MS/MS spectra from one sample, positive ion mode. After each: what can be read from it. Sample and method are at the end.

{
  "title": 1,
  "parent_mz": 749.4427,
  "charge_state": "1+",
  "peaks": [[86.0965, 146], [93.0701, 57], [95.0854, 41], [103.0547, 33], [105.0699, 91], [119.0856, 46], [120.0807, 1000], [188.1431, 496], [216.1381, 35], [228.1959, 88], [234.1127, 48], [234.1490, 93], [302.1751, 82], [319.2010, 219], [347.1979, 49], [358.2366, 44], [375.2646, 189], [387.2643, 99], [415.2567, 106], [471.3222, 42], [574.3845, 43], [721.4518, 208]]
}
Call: Small ions: 120.0807 C8H10N+, 105.0699 C8H9+, 93.0701 C7H9+, 86.0965 C5H12N+. Commonly read as 120.0807 (phenylalanine immonium), though other structures fit. RT = 6.9 min

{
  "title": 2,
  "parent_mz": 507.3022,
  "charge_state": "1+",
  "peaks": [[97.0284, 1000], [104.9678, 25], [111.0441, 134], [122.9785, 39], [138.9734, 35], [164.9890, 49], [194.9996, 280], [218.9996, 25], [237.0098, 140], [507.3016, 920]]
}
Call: Small ions: 111.0441 C6H7O2+, 97.0284 C5H5O2+. RT = 6.5 min

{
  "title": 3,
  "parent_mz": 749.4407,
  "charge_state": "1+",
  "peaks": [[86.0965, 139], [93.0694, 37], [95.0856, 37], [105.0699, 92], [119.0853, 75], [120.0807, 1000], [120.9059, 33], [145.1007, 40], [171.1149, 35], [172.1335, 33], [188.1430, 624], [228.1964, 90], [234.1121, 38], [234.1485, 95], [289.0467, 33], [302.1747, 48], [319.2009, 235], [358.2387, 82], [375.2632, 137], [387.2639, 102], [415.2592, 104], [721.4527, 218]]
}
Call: Small ions: 120.0807 C8H10N+, 119.0853 C9H11+, 105.0699 C8H9+, 86.0965 C5H12N+. Commonly read as 120.0807 (phenylalanine immonium), though other structures fit. RT = 6.9 min

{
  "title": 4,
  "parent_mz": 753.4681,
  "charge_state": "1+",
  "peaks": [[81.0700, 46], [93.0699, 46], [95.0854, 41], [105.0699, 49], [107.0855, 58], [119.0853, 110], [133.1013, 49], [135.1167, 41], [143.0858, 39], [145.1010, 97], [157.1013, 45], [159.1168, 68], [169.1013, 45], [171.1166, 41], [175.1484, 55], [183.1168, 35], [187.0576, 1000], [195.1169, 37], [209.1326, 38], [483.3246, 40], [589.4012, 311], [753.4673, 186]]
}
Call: C46H66NaO7+; most likely C46H66O7 as [M+Na]+. No structure assigned. RT = 6.9 min.
Assigned peaks: 753.4673 = C46H66NaO7+ precursor | 589.4012 = C40H54NaO2+ loss of C6H12O5 | 187.0576 = C6H12NaO5+ | 175.1484 = C13H19+ | 171.1166 = C13H15+ | 169.1013 = C13H13+ | 159.1168 = C12H15+ | 157.1013 = C12H13+ | 145.1010 = C11H13+ | 135.1167 = C10H15+ | 133.1013 = C10H13+ | 119.0853 = C9H11+ | 107.0855 = C8H11+ | 105.0699 = C8H9+ | 95.0854 = C7H11+ | 93.0699 = C7H9+ | 81.0700 = C6H9+
Possible structures for C46H66O7 [M+Na]+ (probability): Myxoxanthophyll, CC(C=CC=C(C)C=CC=C(C)C=CC(OC1OC(C)C(O)C(O)C1O)C(C)(C)O)=CC=CC=C(C)C=CC=C(C)C=CC1=C(C)CC(O)CC1(C)C (0.16) | not listed (0.84)

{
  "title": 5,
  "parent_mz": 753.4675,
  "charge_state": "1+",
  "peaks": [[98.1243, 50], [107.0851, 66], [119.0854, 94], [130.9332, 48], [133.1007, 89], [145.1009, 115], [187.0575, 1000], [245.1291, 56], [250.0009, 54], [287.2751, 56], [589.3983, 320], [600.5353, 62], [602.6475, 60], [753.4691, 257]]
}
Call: Ion formula probably C46H66NaO7+. A better scan would help confirm this. RT = 7.1 min.
Assigned peaks: 753.4691 = C46H66NaO7+ precursor | 187.0575 = C6H12NaO5+ | 145.1009 = C11H13+ | 133.1007 = C10H13+ | 119.0854 = C9H11+ | 107.0851 = C8H11+
Possible structures for C46H66O7 [M+Na]+ (probability): Myxoxanthophyll, CC(C=CC=C(C)C=CC=C(C)C=CC(OC1OC(C)C(O)C(O)C1O)C(C)(C)O)=CC=CC=C(C)C=CC=C(C)C=CC1=C(C)CC(O)CC1(C)C (0.10) | not listed (0.90)

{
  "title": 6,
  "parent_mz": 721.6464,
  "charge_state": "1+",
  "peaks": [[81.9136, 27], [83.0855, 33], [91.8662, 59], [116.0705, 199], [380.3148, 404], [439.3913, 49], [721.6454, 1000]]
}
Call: Small ions: 116.0705 C5H10NO2+, 83.0855 C6H11+. Formula candidates: C44H85N2O5+ (67% of fragment height). RT = 7.2 min

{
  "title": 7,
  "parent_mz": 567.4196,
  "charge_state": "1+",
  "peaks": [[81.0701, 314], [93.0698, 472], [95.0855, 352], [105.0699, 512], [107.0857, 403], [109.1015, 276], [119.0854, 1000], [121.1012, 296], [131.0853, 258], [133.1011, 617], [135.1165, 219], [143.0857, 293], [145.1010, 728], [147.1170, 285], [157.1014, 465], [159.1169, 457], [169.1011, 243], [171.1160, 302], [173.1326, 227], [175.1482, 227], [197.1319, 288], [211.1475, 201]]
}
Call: C40H55O2+; most likely C40H54O2 as [M+H]+. No structure assigned. Class: Prenol lipids. RT = 6.9 min.
Assigned peaks: 211.1475 = C16H19+ | 197.1319 = C15H17+ | 175.1482 = C13H19+ | 173.1326 = C13H17+ | 171.1160 = C13H15+ | 169.1011 = C13H13+ | 159.1169 = C12H15+ | 157.1014 = C12H13+ | 147.1170 = C11H15+ | 145.1010 = C11H13+ | 143.0857 = C11H11+ | 135.1165 = C10H15+ | 133.1011 = C10H13+ | 131.0853 = C10H11+ | 121.1012 = C9H13+ | 119.0854 = C9H11+ | 109.1015 = C8H13+ | 107.0857 = C8H11+ | 105.0699 = C8H9+ | 95.0855 = C7H11+ | 93.0698 = C7H9+ | 81.0701 = C6H9+
Possible structures for C40H54O2 [M+H]+ (probability): Diatoxanthin, CC(C#CC1=C(C)CC(O)CC1(C)C)=CC=CC(C)=CC=CC=C(C)C=CC=C(C)C=CC1=C(C)CC(O)CC1(C)C (0.11) | not listed (0.89)

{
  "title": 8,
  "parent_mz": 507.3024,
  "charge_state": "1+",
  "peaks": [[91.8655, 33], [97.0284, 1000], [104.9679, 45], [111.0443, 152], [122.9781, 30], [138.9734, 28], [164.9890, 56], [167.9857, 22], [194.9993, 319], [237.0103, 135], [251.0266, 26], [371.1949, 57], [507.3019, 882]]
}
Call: Small ions: 111.0443 C6H7O2+, 97.0284 C5H5O2+. RT = 6.6 min

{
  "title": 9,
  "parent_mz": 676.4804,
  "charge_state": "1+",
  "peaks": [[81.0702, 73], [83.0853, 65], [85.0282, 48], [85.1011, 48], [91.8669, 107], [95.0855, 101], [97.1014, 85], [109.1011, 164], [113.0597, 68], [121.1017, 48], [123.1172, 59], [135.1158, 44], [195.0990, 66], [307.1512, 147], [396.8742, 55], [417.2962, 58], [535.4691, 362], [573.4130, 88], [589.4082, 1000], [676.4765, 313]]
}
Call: Small ions: 123.1172 C9H15+, 113.0597 C6H9O2+, 109.1011 C8H13+, 97.1014 C7H13+, 95.0855 C7H11+, 83.0853 C6H11+, 81.0702 C6H9+. RT = 7.0 min

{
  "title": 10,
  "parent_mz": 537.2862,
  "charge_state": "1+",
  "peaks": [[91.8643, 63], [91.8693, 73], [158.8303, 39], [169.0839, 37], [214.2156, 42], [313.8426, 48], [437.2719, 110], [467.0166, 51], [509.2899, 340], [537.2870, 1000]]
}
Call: Ion formula probably C33H37N4O3+. RT = 6.9 min.
Assigned peaks: 537.2870 = C33H37N4O3+ precursor | 509.2899 = C32H37N4O2+ loss of CO | 437.2719 = C31H35NO+• | 169.0839 = C7H11N3O2+•
Possible structures for C33H36N4O3 [M+H]+ (probability): CCC1c2cc3[nH]c4c(c5nc(cc6[nH]c(cc(n2)C1C)c(C(C)=O)c6C)C(C)C5CCC=O)CC(=O)c4c3C (0.09) | C=Cc1c(C)c2cc3nc(c(C)c4nc(cc5[nH]c(cc1[nH]2)c(C)c5CC)C(C)=C4)C(CCC(=O)OC=O)C3C (0.04) | C=Cc1c2[nH]c(c1C)C=C1NC(=C3CC(=O)OC(=O)c4c3[nH]c(c4C)C=c3[nH]c(c(C)c3CC)=C2)C(CC)C1C (0.04) | not listed (0.83)

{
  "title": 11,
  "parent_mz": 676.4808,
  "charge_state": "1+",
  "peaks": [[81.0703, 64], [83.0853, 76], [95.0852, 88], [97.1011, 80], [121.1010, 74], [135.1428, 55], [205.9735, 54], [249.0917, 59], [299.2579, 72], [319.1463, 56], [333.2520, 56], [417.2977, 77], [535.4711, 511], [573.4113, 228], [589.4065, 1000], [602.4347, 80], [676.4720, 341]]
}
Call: Small ions: 121.1010 C9H13+, 97.1011 C7H13+, 95.0852 C7H11+, 83.0853 C6H11+, 81.0703 C6H9+. RT = 6.8 min

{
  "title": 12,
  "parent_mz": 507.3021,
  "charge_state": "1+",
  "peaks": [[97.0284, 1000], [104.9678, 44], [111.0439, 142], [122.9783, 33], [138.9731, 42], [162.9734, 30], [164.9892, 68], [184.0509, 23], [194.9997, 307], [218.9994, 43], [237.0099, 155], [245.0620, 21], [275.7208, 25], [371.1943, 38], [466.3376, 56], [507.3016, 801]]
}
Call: Small ions: 111.0439 C6H7O2+, 97.0284 C5H5O2+. RT = 6.7 min

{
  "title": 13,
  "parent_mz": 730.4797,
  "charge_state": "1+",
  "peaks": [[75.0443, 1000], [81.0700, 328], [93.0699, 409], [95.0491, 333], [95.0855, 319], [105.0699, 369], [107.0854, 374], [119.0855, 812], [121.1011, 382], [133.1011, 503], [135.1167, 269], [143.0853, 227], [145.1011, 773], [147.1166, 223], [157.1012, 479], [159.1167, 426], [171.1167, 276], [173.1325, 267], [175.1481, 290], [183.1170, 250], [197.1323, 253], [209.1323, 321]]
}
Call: Small ions: 173.1325 C13H17+, 171.1167 C13H15+, 159.1167 C12H15+, 157.1012 C12H13+, 147.1166 C11H15+, 145.1011 C11H13+, 143.0853 C11H11+, 135.1167 C10H15+, 133.1011 C10H13+, 121.1011 C9H13+, 119.0855 C9H11+, 107.0854 C8H11+, 105.0699 C8H9+, 95.0855 C7H11+, 95.0491 C6H7O+, 93.0699 C7H9+, 81.0700 C6H9+, 75.0443 C3H7O2+. Formula candidates: C42H69NO7P+ (100% of fragment height). RT = 6.8 min

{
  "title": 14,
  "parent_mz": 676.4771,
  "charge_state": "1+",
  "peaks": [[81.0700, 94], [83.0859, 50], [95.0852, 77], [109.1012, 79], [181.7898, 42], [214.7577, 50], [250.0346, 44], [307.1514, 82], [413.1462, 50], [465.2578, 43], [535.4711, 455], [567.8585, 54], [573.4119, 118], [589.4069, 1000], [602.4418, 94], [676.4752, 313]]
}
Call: Small ions: 109.1012 C8H13+, 95.0852 C7H11+, 81.0700 C6H9+. RT = 7.0 min

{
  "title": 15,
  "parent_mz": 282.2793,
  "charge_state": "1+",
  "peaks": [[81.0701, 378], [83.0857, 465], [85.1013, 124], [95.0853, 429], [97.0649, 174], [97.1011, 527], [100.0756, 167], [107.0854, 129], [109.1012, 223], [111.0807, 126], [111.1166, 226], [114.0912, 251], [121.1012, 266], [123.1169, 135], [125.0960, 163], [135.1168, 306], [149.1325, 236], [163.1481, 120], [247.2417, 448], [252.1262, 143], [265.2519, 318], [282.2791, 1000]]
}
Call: A weak lead: FA 18:1 amide, C18H35NO, [M+H]+. RT = 6.8 min.
Assigned peaks: 282.2791 = C18H36NO+ precursor | 265.2519 = C18H33O+ loss of NH3 | 247.2417 = C18H31+ loss of H2O + NH3 | 149.1325 = C11H17+ loss of C7H19NO | 135.1168 = C10H15+ loss of C8H21NO | 125.0960 = C8H13O+ loss of C10H23N | 123.1169 = C9H15+ loss of C9H21NO | 121.1012 = C9H13+ loss of C9H23NO | 114.0912 = C6H12NO+ loss of C12H24 | 111.1166 = C8H15+ loss of C10H21NO | 111.0807 = C7H11O+ loss of C11H25N | 109.1012 = C8H13+ loss of C10H23NO | 107.0854 = C8H11+ loss of C10H25NO | 100.0756 = C5H10NO+ loss of C13H26 | 97.1011 = C7H13+ loss of C11H23NO | 97.0649 = C6H9O+ loss of C12H27N | 95.0853 = C7H11+ loss of C11H25NO | 85.1013 = C6H13+ loss of C12H23NO | 83.0857 = C6H11+ loss of C12H25NO | 81.0701 = C6H9+

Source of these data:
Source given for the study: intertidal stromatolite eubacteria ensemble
Acquired on: Q Exactive
Preparation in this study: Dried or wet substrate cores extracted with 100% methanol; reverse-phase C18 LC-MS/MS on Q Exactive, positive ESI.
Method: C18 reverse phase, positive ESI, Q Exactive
Extract: methanol (100%)
Setting: Middle of pool
Material: stromatolite substrate core
Time: day 2
Core depth: top
Project: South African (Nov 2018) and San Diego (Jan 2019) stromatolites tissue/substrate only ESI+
